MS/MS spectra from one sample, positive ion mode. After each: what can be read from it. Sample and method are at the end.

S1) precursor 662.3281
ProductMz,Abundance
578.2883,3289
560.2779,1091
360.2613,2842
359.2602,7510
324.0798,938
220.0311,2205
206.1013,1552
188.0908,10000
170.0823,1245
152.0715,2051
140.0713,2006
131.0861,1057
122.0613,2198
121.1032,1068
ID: Likely formula C31H52NO12P ([M+H]+, ion C31H53NO12P+). Likely class: Glycerophospholipids. This scan alone may not settle the call. RT 5.9 min.
Ranked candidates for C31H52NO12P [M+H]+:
- CCC=CCC=CCC=CCC=CCC=CCCCC(=O)OC(CO)COP(=O)(O)OCCNCC1(O)OCC(O)C(O)C1O (in silico): 14%
- CCC=CCC=CCC=CCC=CCC=CCCCC(=O)OCC(O)COP(=O)(O)OCCNCC1(O)OCC(O)C(O)C1O (in silico): 4%
- something else: 82%

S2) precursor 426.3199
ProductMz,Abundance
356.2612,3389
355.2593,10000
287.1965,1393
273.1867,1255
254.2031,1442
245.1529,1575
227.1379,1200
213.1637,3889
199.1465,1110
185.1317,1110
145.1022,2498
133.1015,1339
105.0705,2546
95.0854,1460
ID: The ion is C24H44NO5+. This scan alone may not settle the call. Much of the strong signal is not assigned to this ion. RT 5.4 min.

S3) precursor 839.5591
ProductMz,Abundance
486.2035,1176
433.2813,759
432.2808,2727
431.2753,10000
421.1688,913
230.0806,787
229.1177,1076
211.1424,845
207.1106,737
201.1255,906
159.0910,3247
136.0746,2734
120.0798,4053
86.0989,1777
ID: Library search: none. No formula scored well. RT 5.2 min.

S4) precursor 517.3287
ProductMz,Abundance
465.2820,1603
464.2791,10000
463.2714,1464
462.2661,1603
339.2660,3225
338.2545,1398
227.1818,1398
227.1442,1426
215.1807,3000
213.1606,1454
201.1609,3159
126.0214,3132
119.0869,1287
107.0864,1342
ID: Assigned ions: 213.1606 C11H21N2O2+, 126.0214 C2H8NO3S+. The ion is C26H49N2O6S+. RT 5.2 min.

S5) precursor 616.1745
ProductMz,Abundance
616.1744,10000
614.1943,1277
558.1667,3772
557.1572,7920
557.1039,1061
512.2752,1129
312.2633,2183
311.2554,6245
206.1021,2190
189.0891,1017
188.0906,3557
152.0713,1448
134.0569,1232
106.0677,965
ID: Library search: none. No formula scored well. Mass differences fit C3H9N to 557.1039. Low-mass fragments fit 152.0713 C8H10NO2+. RT 6.0 min.

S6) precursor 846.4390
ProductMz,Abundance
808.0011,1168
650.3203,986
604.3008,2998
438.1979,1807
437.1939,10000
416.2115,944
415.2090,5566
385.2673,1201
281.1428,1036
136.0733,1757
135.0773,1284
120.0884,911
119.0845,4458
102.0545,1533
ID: Ion formula probably C48H64NO12+. Another ion of the same compound would help confirm this. RT 6.0 min.

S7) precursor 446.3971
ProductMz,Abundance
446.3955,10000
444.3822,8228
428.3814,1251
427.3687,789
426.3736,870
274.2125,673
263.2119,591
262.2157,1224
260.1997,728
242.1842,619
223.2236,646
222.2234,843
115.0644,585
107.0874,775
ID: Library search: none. Candidate ion formulas, none certain: C29H52NO2+, score 0.18. RT 5.0 min.

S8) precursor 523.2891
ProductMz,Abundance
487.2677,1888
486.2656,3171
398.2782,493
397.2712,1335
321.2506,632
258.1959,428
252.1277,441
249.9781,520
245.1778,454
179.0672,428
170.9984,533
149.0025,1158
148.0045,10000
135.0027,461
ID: Ion formula probably C26H45NNaO6S+. The selected precursor is its M+1 isotope peak. RT 5.3 min.

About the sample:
Organism: Mus musculus
MS platform: maXis 4G
Preparation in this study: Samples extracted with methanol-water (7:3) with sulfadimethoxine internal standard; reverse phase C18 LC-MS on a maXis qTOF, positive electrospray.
This injection: extract: methanol-water (7:3); material: liver; treatment: glycocholic acid gavage
Dataset: Bile acids gavage experiment
